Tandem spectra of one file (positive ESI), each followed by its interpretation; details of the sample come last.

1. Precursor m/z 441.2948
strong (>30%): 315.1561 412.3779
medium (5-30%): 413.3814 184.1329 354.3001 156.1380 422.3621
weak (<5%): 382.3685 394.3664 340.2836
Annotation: Tentatively Diisononyl phthalate, CC(C)CCCCCCOC(=O)c1ccccc1C(=O)OCCCCCCC(C)C or a related isomer (C26H42O4, [M+Na]+). Likely class: Benzene and substituted derivatives. Estimated probability 0.63. Observed at 7.5 min.
Peak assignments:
  315.1561 C17H24NaO4+
Possible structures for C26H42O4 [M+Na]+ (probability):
  14% Diisononyl phthalate, CC(C)CCCCCCOC(=O)c1ccccc1C(=O)OCCCCCCC(C)C
  4% Bis(3,5,5-trimethylhexyl) phthalate, CC(CCOC(=O)c1ccccc1C(=O)OCCC(C)CC(C)(C)C)CC(C)(C)C
  82% other

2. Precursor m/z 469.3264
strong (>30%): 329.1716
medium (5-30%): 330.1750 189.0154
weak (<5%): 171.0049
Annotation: Tentatively Didecyl phthalate, CCCCCCCCCCOC(=O)c1ccccc1C(=O)OCCCCCCCCCC or a related isomer (C28H46O4, [M+Na]+). Likely class: Benzene and substituted derivatives. Estimated probability 0.52. Observed at 8.1 min.
Peak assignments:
  329.1716 C18H26NaO4+
  189.0154 C8H6NaO4+
Possible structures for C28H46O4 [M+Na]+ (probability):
  36% Didecyl phthalate, CCCCCCCCCCOC(=O)c1ccccc1C(=O)OCCCCCCCCCC
  9% bis(3-ethyl-2-methylheptan-2-yl) benzene-1,2-dicarboxylate, CCCCC(CC)C(C)(C)OC(=O)c1ccccc1C(=O)OC(C)(C)C(CC)CCCC
  6% bis(2-propylheptyl) benzene-1,2-dicarboxylate, CCCCCC(CCC)COC(=O)c1ccccc1C(=O)OCC(CCC)CCCCC
  4% bis(5-methyl-2-propan-2-ylhexyl) benzene-1,2-dicarboxylate, CC(C)CCC(COC(=O)c1ccccc1C(=O)OCC(CCC(C)C)C(C)C)C(C)C
  45% other

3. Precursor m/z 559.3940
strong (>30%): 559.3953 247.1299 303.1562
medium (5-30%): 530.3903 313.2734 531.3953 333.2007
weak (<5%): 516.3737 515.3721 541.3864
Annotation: Tentative composition C32H56NaO6+. Observed at 8.1 min.
Peak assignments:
  559.3953 C32H56NaO6+ (precursor)
  541.3864 C32H54NaO5+ (H2O lost)
  313.2734 C19H37O3+
  303.1562 C16H24NaO4+
  247.1299 C13H20NaO3+

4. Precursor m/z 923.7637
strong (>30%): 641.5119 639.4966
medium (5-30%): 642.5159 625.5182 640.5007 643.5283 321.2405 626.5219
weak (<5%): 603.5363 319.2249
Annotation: Ion C57H104NaO7+, likely [M+Na]+ of C57H104O7; structure open. Likely class: Glycerolipids. Estimated probability 0.98. Observed at 8.0 min.
Peak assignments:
  639.4966 C39H68NaO5+
  625.5182 C41H69O4+
  321.2405 C18H34NaO3+

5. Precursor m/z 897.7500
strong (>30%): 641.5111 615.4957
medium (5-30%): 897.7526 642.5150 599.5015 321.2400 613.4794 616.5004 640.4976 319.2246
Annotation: Tentative composition C55H102NaO7+. Observed at 7.5 min.
Peak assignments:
  897.7526 C55H102NaO7+ (precursor)
  641.5111 C39H70NaO5+
  613.4794 C37H66NaO5+
  321.2400 C18H34NaO3+
  319.2246 C18H32NaO3+

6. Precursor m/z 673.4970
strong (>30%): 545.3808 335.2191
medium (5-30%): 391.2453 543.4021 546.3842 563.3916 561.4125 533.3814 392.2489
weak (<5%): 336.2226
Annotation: Tentative composition C39H70NaO7+. Observed at 7.8 min.
Peak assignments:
  545.3808 C31H54NaO6+
  543.4021 C32H56NaO5+
  391.2453 C21H36NaO5+
  335.2191 C18H32NaO4+

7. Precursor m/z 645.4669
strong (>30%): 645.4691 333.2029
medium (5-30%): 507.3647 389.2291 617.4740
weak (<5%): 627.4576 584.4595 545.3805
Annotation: Tentative composition C37H66NaO7+. Estimated probability 0.56. Observed at 8.0 min.
Peak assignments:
  645.4691 C37H66NaO7+ (precursor)
  627.4576 C37H64NaO6+ (H2O lost)
  617.4740 C36H66NaO6+ (CO lost)
  545.3805 C31H54NaO6+
  507.3647 C28H52NaO6+
  389.2291 C21H34NaO5+
  333.2029 C18H30NaO4+

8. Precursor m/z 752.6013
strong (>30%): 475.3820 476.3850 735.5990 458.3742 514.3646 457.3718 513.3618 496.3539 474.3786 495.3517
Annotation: Tentative composition C44H82NO8+. The call may need more than this one scan. Observed at 7.3 min.

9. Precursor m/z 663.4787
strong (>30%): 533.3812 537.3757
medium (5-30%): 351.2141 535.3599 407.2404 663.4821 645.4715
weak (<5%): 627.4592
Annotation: Formula candidates: C38H64N4NaO4+ (100% of fragment height). Mass differences fit H2O to 645.4715. Observed at 7.3 min.

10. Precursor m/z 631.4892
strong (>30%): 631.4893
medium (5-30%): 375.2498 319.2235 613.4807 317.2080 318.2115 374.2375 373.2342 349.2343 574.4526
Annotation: Ion C37H68NaO6+, likely [M+Na]+ of C37H68O6; structure open. Likely class: Glycerolipids. Estimated probability 0.99. Observed at 8.3 min.
Peak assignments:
  631.4893 C37H68NaO6+ (precursor)
  613.4807 C37H66NaO5+ (H2O lost)
  375.2498 C21H36NaO4+
  373.2342 C21H34NaO4+
  349.2343 C19H34NaO4+
  319.2235 C18H32NaO3+
  317.2080 C18H30NaO3+

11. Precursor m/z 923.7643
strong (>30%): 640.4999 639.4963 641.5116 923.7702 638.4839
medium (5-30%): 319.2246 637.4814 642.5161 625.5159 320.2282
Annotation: Composition C57H104NaO7+; not identified further. Likely class: Glycerolipids. Estimated probability 0.98. Observed at 7.0 min.
Peak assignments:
  923.7702 C57H104NaO7+ (precursor)
  639.4963 C39H68NaO5+
  637.4814 C39H66NaO5+
  319.2246 C18H32NaO3+

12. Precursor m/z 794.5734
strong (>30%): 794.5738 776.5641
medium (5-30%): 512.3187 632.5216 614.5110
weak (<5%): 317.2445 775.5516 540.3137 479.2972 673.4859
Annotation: Tentative composition C43H81NNaO10+. Estimated probability 0.51. Observed at 7.9 min.
Peak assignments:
  794.5738 C43H81NNaO10+ (precursor)
  776.5641 C43H79NNaO9+ (H2O lost)
  632.5216 C37H71NNaO5+
  614.5110 C37H69NNaO4+
  540.3137 C26H47NNaO9+
  512.3187 C25H47NNaO8+
  479.2972 C25H44NaO7+
  317.2445 C19H34NaO2+

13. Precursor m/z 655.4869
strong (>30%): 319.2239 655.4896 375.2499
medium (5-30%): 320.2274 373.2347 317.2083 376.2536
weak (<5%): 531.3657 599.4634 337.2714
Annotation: Ion C39H68NaO6+, likely [M+Na]+ of C39H68O6; structure open. Estimated probability 0.72. Observed at 8.3 min.
Peak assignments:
  655.4896 C39H68NaO6+ (precursor)
  375.2499 C21H36NaO4+
  373.2347 C21H34NaO4+
  319.2239 C18H32NaO3+
  317.2083 C18H30NaO3+

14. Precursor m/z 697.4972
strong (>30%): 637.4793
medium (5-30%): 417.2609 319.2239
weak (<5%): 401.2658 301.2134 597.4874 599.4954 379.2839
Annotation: Tentative composition C41H70NaO7+. Observed at 8.2 min.
Peak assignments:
  637.4793 C39H66NaO5+ (C2H4O2 lost)
  417.2609 C23H38NaO5+
  401.2658 C23H38NaO4+
  319.2239 C18H32NaO3+

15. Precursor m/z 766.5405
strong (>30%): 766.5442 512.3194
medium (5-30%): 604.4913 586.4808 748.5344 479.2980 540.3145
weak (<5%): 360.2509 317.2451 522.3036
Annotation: Likely the lipid HexCer 35:2;O4 (C41H77NO10, [M+Na]+). Estimated probability 0.85. Observed at 7.2 min.
Peak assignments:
  766.5442 C41H77NNaO10+ (precursor)
  748.5344 C41H75NNaO9+ (H2O lost)
  604.4913 C35H67NNaO5+
  586.4808 C35H65NNaO4+
  540.3145 C26H47NNaO9+
  522.3036 C26H45NNaO8+
  479.2980 C25H44NaO7+
  360.2509 C20H35NNaO3+
  317.2451 C19H34NaO2+

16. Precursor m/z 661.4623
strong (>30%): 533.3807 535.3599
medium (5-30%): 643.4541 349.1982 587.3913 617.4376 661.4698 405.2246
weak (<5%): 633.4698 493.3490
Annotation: Ion C37H66NaO8+, likely [M+Na]+ of C37H66O8; structure open. Estimated probability 0.80. Observed at 7.3 min.
Peak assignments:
  661.4698 C37H66NaO8+ (precursor)
  643.4541 C37H64NaO7+ (H2O lost)
  617.4376 C35H62NaO7+ (C2H4O lost)
  587.3913 C33H56NaO7+ (C4H10O lost)
  535.3599 C29H52NaO7+
  533.3807 C30H54NaO6+
  405.2246 C21H34NaO6+
  349.1982 C18H30NaO5+

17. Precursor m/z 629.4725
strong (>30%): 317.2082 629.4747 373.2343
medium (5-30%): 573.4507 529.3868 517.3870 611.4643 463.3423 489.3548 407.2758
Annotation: Ion C37H66NaO6+, likely [M+Na]+ of C37H66O6; structure open. Estimated probability 0.96. Observed at 8.2 min.
Peak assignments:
  629.4747 C37H66NaO6+ (precursor)
  611.4643 C37H64NaO5+ (H2O lost)
  573.4507 C36H61O5+ (CH5NaO lost)
  529.3868 C31H54NaO5+
  489.3548 C28H50NaO5+
  463.3423 C28H47O5+
  407.2758 C22H40NaO5+
  373.2343 C21H34NaO4+
  317.2082 C18H30NaO3+

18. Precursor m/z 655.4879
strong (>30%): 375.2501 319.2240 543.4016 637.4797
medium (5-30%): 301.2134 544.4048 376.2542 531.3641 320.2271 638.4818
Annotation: Tentative composition C39H68NaO6+. Estimated probability 0.51. Observed at 7.8 min.
Peak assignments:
  637.4797 C39H66NaO5+ (H2O lost)
  543.4016 C32H56NaO5+
  531.3641 C30H52NaO6+
  375.2501 C21H36NaO4+
  319.2240 C18H32NaO3+
  301.2134 C18H30NaO2+

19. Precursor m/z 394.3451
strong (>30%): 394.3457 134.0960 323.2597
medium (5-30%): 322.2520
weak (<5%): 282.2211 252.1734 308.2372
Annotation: [M+H]+ of C28H43N; best candidate, uncertain: DODPA, CC(C)(C)CC(C)(C)c1ccc(Nc2ccc(C(C)(C)CC(C)(C)C)cc2)cc1. Likely class: Benzene and substituted derivatives. Estimated probability 0.70. Observed at 7.8 min.
Peak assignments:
  394.3457 C28H44N+ (precursor)
  323.2597 C23H33N+•
  322.2520 C23H32N+ (C5H12 lost)
  282.2211 C20H28N+
  134.0960 C9H12N+
Possible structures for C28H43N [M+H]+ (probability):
  70% DODPA, CC(C)(C)CC(C)(C)c1ccc(Nc2ccc(C(C)(C)CC(C)(C)C)cc2)cc1
  12% CCCCCC(C)(C)c1ccc(Nc2ccc(C(C)(C)CCCCC)cc2)cc1
  4% CCC(C)(C)C(C)(C)c1ccc(Nc2ccc(C(C)(C)C(C)(C)CC)cc2)cc1
  14% other

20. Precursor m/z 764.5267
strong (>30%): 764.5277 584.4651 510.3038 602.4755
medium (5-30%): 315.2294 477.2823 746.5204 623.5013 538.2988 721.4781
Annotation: Tentative composition C43H74NO10+. Estimated probability 0.59. Observed at 7.5 min.
Peak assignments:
  764.5277 C43H74NO10+ (precursor)
  746.5204 C43H72NO9+ (H2O lost)
  623.5013 C41H67O4+
  602.4755 C37H64NO5+
  584.4651 C37H62NO4+
  538.2988 C28H44NO9+
  510.3038 C27H44NO8+
  477.2823 C27H41O7+

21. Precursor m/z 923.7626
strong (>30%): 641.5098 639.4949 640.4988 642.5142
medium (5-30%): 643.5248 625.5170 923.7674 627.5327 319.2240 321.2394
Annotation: Ion C57H104NaO7+, likely [M+Na]+ of C57H104O7; structure open. Likely class: Glycerolipids. Estimated probability 0.97. Observed at 8.4 min.
Peak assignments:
  923.7674 C57H104NaO7+ (precursor)
  643.5248 C39H72NaO5+
  641.5098 C39H70NaO5+
  639.4949 C39H68NaO5+
  321.2394 C18H34NaO3+
  319.2240 C18H32NaO3+

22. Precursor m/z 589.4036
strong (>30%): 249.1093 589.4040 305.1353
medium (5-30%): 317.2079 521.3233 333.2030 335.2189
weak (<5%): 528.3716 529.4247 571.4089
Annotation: Unassigned. Observed at 7.4 min.

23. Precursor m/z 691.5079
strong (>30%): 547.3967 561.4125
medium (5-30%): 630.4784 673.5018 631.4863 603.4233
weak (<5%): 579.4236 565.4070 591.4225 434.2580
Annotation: Tentative composition C39H72NaO8+. Estimated probability 0.65. Observed at 8.4 min.
Peak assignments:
  673.5018 C39H70NaO7+ (H2O lost)
  603.4233 C34H60NaO7+ (C5H12O lost)
  561.4125 C32H58NaO6+
  547.3967 C31H56NaO6+

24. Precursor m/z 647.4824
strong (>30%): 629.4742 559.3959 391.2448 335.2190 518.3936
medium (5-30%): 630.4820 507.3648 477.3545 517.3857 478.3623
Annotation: Ion C37H68NaO7+, likely [M+Na]+ of C37H68O7; structure open. Likely class: Glycerolipids. A better scan would help confirm this. Estimated probability 0.75. Observed at 8.2 min.
Peak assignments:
  630.4820 C37H67NaO6+•
  629.4742 C37H66NaO6+ (H2O lost)
  559.3959 C32H56NaO6+ (C5H12O lost)
  517.3857 C30H54NaO5+
  507.3648 C28H52NaO6+
  477.3545 C27H50NaO5+
  391.2448 C21H36NaO5+
  335.2190 C18H32NaO4+

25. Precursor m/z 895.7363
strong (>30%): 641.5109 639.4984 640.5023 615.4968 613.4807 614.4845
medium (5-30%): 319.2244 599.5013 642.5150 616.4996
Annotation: Tentative composition C55H100NaO7+. Observed at 7.4 min.
Peak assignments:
  640.5023 C39H69NaO5+•
  319.2244 C18H32NaO3+

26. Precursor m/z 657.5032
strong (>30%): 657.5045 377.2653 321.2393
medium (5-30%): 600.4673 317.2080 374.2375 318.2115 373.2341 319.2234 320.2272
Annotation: Tentative composition C39H70NaO6+. Observed at 8.2 min.
Peak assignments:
  657.5045 C39H70NaO6+ (precursor)
  377.2653 C21H38NaO4+
  373.2341 C21H34NaO4+
  321.2393 C18H34NaO3+
  319.2234 C18H32NaO3+
  317.2080 C18H30NaO3+

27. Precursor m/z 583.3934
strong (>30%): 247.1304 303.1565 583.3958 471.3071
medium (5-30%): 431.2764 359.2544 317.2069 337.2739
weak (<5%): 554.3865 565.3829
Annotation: Tentative composition C34H56NaO6+. Estimated probability 0.57. Observed at 7.6 min.
Peak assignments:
  583.3958 C34H56NaO6+ (precursor)
  471.3071 C27H44NaO5+
  431.2764 C24H40NaO5+
  359.2544 C21H36NaO3+
  337.2739 C21H37O3+
  303.1565 C16H24NaO4+
  247.1304 C13H20NaO3+

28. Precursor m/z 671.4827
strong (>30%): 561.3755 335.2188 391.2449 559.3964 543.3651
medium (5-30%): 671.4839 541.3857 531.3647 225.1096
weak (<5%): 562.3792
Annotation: Tentative composition C39H68NaO7+. Observed at 7.3 min.
Peak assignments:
  671.4839 C39H68NaO7+ (precursor)
  561.3755 C31H54NaO7+
  559.3964 C32H56NaO6+
  543.3651 C31H52NaO6+
  541.3857 C32H54NaO5+
  531.3647 C30H52NaO6+
  391.2449 C21H36NaO5+
  335.2188 C18H32NaO4+
  225.1096 C10H18NaO4+

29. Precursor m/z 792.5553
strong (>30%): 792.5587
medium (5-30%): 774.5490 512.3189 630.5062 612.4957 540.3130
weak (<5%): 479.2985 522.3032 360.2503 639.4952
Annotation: Likely the lipid HexCer 37:3;O4 (C43H79NO10, [M+Na]+). Estimated probability 0.77. Observed at 7.6 min.
Peak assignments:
  792.5587 C43H79NNaO10+ (precursor)
  774.5490 C43H77NNaO9+ (H2O lost)
  630.5062 C37H69NNaO5+
  612.4957 C37H67NNaO4+
  540.3130 C26H47NNaO9+
  522.3032 C26H45NNaO8+
  512.3189 C25H47NNaO8+
  360.2503 C20H35NNaO3+

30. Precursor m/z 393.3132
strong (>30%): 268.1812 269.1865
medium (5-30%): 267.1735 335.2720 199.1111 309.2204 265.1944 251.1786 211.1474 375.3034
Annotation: Tentative composition C28H41O+. Estimated probability 0.85. Observed at 8.3 min.
Peak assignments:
  375.3034 C28H39+ (H2O lost)
  335.2720 C25H35+ (C3H6O lost)
  309.2204 C22H29O+ (C6H12 lost)
  268.1812 C19H24O+•
  267.1735 C19H23O+
  265.1944 C20H25+
  251.1786 C19H23+
  211.1474 C16H19+
  199.1111 C14H15O+

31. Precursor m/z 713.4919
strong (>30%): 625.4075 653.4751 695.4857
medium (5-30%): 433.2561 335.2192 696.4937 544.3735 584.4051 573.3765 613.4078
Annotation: Tentative composition C41H70NaO8+. Observed at 8.0 min.
Peak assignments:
  696.4937 C41H69NaO7+•
  695.4857 C41H68NaO7+ (H2O lost)
  653.4751 C39H66NaO6+ (C2H4O2 lost)
  625.4075 C36H58NaO7+ (C5H12O lost)
  613.4078 C35H58NaO7+
  584.4051 C34H57NaO6+•
  433.2561 C23H38NaO6+
  335.2192 C18H32NaO4+

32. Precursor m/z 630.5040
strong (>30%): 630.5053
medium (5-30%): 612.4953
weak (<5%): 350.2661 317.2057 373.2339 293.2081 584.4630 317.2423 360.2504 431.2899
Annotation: Tentative composition C37H69NNaO5+. Estimated probability 0.51. Observed at 8.0 min.
Peak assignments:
  630.5053 C37H69NNaO5+ (precursor)
  612.4953 C37H67NNaO4+ (H2O lost)
  584.4630 C35H63NNaO4+ (C2H6O lost)
  373.2339 C21H34NaO4+
  360.2504 C20H35NNaO3+
  350.2661 C19H37NNaO3+
  293.2081 C16H30NaO3+

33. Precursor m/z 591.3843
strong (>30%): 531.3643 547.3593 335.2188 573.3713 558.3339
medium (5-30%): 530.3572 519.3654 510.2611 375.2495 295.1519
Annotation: Tentative composition C32H56NaO8+. Estimated probability 0.57. Observed at 7.3 min.
Peak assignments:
  547.3593 C30H52NaO7+ (C2H4O lost)
  531.3643 C30H52NaO6+ (C2H4O2 lost)
  530.3572 C30H51NaO6+•
  375.2495 C21H36NaO4+
  335.2188 C18H32NaO4+
  295.1519 C14H24NaO5+

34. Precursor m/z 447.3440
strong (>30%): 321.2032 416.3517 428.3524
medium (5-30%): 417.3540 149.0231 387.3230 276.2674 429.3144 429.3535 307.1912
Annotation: Tentative composition C28H47O4+. Another ion of the same compound would help confirm this. Observed at 8.1 min.

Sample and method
Organism: Aspergillus sp. 3G and Phellinus noxius
MS platform: LTQ Orbitrap Elite
Preparation in this study: Coculture extract analysed by LC-MS/MS on an LTQ Orbitrap Elite in positive mode.
Treatment: co-culture with Phellinus noxius
Strain: 3G
Method: positive mode, LTQ Orbitrap Elite
Study: Aspergillus 3G cocultured with Phellinus noxius
